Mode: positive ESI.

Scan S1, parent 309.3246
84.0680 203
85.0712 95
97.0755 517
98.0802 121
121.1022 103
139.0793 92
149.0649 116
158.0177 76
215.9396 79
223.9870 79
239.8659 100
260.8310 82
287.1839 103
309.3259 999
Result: [M+H]+ of C20H40N2; a weak lead is 2-heptadecyl-4,5-dihydro-1H-imidazole, CCCCCCCCCCCCCCCCCC1=NCCN1 or something close to it. Retention time: 1056 s.

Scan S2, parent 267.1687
80.9716 304
84.9595 81
98.9836 999 H4O4P+ (C12H24 lost)
185.8856 44
Result: Composition C12H28O4P+; not identified further. A better scan would help confirm this. Estimated probability 0.90. Retention time: 1106 s.
Candidates for C12H27O4P [M+H]+, with the chance of each: Tributyl phosphate, CCCCOP(=O)(OCCCC)OCCCC: 0.18; Triisobutyl phosphate, CC(C)COP(=O)(OCC(C)C)OCC(C)C: 0.03; other: 0.79

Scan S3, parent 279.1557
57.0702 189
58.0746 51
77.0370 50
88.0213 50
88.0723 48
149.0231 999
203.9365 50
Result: Best ion formula, uncertain: C14H24NaO4+. Retention time: 1208 s.

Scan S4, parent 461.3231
55.0535 169 C4H7+
69.0688 97 C5H9+
83.0861 102 C6H11+
123.1177 120 C9H15+
137.1264 120
147.1247 102
151.0755 105 C9H11O2+
167.0701 999 C9H11O3+
189.0864 130
202.9664 102
216.8715 95
345.7920 120
443.3187 184
461.3221 396 C28H45O5+ (precursor)
Result: Best ion formula, uncertain: C28H45O5+. Estimated probability 0.60. Retention time: 1225 s.

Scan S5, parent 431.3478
73.0570 140
108.0762 94
111.0458 217
123.0790 229 C8H11O+
151.0752 999 C9H11O2+
159.1181 99
177.0945 132
177.1868 125
191.1052 142 C12H15O2+
192.1092 99
192.1318 140
206.1330 137
217.8588 135
344.2666 106
Result: Best ion formula, uncertain: C28H47O3+. A better scan would help confirm this. Estimated probability 0.84. Retention time: 1266 s.

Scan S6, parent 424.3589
45.0335 402 C2H5O+
77.0079 81
85.0452 91
89.0642 108
90.0619 129
91.0623 84
133.0847 455
151.0971 81 C6H15O4+
177.1143 84
212.2203 98
239.1482 999 C10H23O6+ (C12H27N lost)
239.1727 149
240.1496 101
241.1465 81
Result: [M+NH4]+ of C22H46O6; a weak lead is Laureth-5, CCCCCCCCCCCCOCCOCCOCCOCCOCCO or something close to it. A better scan would help confirm this. Estimated probability 0.67. Retention time: 1296 s.
Candidates for C22H46O6 [M+NH4]+, with the chance of each: Laureth-5, CCCCCCCCCCCCOCCOCCOCCOCCOCCO: 0.38; other: 0.62

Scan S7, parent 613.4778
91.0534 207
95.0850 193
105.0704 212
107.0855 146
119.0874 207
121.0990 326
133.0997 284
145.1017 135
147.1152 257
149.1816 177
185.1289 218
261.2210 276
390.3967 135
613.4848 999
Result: Best ion formula, uncertain: C39H65O5+. Retention time: 1326 s.

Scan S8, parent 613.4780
81.0693 153 C6H9+
93.0687 148 C7H9+
95.0856 205 C7H11+
105.0687 127 C8H9+
107.0852 133 C8H11+
109.1008 167 C8H13+
117.0693 108 C9H9+
119.0851 123 C9H11+
121.1013 160 C9H13+
133.0858 96
147.1160 130 C11H15+
149.1322 137 C11H17+
173.1308 110 C13H17+
613.4810 999 C39H65O5+ (precursor)
Result: Best ion formula, uncertain: C39H65O5+. Retention time: 1362 s.

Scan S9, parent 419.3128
57.0738 88
69.0705 97 C5H9+
71.0844 225 C5H11+
72.0871 110
85.1017 239 C6H13+
99.0445 83 C5H7O2+
121.0395 95
127.1490 126 C9H19+
133.0955 99
143.0259 124
149.0233 999 C8H5O3+
183.0327 108
187.0279 92
220.9958 95
Result: C26H43O4+; most likely C26H42O4 as [M+H]+. No structure assigned. Likely class: Benzene and substituted derivatives. Estimated probability 0.73. Retention time: 1363 s.
Candidates for C26H42O4 [M+H]+, with the chance of each: Diisononyl phthalate, CC(C)CCCCCCOC(=O)c1ccccc1C(=O)OCCCCCCC(C)C: 0.07; bis(4,6-dimethylheptyl) benzene-1,2-dicarboxylate, CC(C)CC(C)CCCOC(=O)c1ccccc1C(=O)OCCCC(C)CC(C)C: 0.05; Octyl decyl phthalate, CCCCCCCCCCOC(=O)c1ccccc1C(=O)OCCCCCCCC: 0.03; other: 0.85

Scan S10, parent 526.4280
45.0333 349 C2H5O+
64.9257 123
89.0594 205
107.0714 114
133.0857 655
195.1430 81
223.1773 79
288.2507 116 C16H34NO3+
327.2004 999 C14H31O8+ (C13H29N lost)
328.2065 149
396.6514 109
397.6513 81
441.8114 77
526.4325 225 C27H60NO8+ (precursor)
Result: C27H60NO8+; most likely C27H56O8 as [M+NH4]+. No structure assigned. Likely class: Organooxygen compounds. A better scan would help confirm this. Estimated probability 0.90. Retention time: 1368 s.

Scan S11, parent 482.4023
45.0334 196 C2H5O+
45.0429 133
87.0432 90 C4H7O2+
89.0607 534
90.0641 128
95.0868 109
121.1020 101 C9H13+
133.0868 264
183.0082 133
221.1391 95
239.1731 144
283.1755 999 C12H27O7+ (C13H29N lost)
283.2449 114
284.1778 171
Result: C25H56NO7+; most likely C25H52O7 as [M+NH4]+. No structure assigned. A better scan would help confirm this. Estimated probability 0.80. Retention time: 1383 s.
Candidates for C25H52O7 [M+NH4]+, with the chance of each: CCCCCCCCCCCCCOCCOCCOCCOCCOCCOCCO: 0.09; CCCCCCCCCCCC(C)OCCOCCOCCOCCOCCOCCO (in silico): 0.05; other: 0.86

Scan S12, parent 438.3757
45.0331 626 C2H5O+
57.0341 232 C3H5O+
71.0863 174 C5H11+
75.0266 112
76.0243 121
79.0554 154
89.0594 369
107.0861 183 C8H11+
119.0841 143 C9H11+
133.0852 494
205.0973 107
239.1478 999 C10H23O6+ (C13H29N lost)
245.0968 118
340.3440 127
Result: Best ion formula, uncertain: C23H52NO6+. Estimated probability 0.60. Retention time: 1385 s.
Candidates for C23H48O6 [M+NH4]+, with the chance of each: 2-[2-[2-[2-(2-tridecoxyethoxy)ethoxy]ethoxy]ethoxy]ethanol, CCCCCCCCCCCCCOCCOCCOCCOCCOCCO: 0.39; other: 0.61

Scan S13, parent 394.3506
45.0327 363 C2H5O+
46.0355 115
53.9818 133
89.0588 406
89.0756 110
103.8539 138
109.1035 103
123.0779 130
133.0864 373
151.0946 150
187.1083 105
195.1232 999 C8H19O5+ (C13H29N lost)
196.1272 175
298.8746 113
Result: Best ion formula, uncertain: C21H48NO5+. Estimated probability 0.56. Retention time: 1386 s.
Candidates for C21H44O5 [M+NH4]+, with the chance of each: 2-[2-[2-(2-tridecoxyethoxy)ethoxy]ethoxy]ethanol, CCCCCCCCCCCCCOCCOCCOCCOCCO: 0.39; other: 0.61

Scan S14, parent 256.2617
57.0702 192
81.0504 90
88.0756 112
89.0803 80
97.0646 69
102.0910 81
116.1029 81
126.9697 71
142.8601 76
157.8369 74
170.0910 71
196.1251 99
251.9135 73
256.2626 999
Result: C16H34NO+; most likely C16H33NO as [M+H]+. No structure assigned. Retention time: 1399 s.

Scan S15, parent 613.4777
67.0541 318 C5H7+
83.0854 131 C6H11+
89.0627 127
93.0695 262 C7H9+
95.0888 135
97.0993 123
119.0835 165
135.1171 273 C10H15+
149.1313 345 C11H17+
161.1309 152 C12H17+
171.1144 129
299.2001 205 C20H27O2+
335.2538 345
613.4810 999 C39H65O5+ (precursor)
Result: Best ion formula, uncertain: C39H65O5+. Retention time: 1401 s.

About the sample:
Source: Nepenthes x ventrata
Acquired on: Bruker Daltonics maXis series
Study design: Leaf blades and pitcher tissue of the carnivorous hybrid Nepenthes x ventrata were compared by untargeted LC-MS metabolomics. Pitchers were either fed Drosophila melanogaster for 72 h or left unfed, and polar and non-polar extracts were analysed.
Run details: material: leaf blade; extract: polar (methanol buffer); time: 72 h; treatment: fed Drosophila melanogaster; method: diluted 1:10 injection, positive mode
Study: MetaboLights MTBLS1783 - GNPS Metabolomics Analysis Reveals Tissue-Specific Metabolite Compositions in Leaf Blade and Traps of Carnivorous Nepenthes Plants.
Tags: GNPS Metabolomics MetaboLights
Repository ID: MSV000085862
